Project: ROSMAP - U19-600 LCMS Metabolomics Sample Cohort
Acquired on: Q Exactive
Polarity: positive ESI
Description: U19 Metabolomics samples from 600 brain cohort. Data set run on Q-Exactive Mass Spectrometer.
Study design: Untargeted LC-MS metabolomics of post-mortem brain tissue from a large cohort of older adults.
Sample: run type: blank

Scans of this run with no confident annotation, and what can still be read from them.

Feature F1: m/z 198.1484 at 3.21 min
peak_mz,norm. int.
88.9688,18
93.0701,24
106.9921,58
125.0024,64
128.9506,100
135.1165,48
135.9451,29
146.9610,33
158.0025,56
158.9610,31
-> Best ion formula, uncertain: C11H20NO2+. This scan alone may not settle the call. Some main peaks are unassigned, so the spectrum may be mixed.

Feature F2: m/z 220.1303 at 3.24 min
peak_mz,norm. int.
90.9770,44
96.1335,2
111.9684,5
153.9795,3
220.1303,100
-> Likely inorganic or metal-containing ion. This scan alone may not settle the call.

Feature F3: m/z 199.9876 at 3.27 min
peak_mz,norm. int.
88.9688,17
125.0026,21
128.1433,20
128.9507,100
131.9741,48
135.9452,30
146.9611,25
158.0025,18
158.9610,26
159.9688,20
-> Likely inorganic or metal-containing ion.
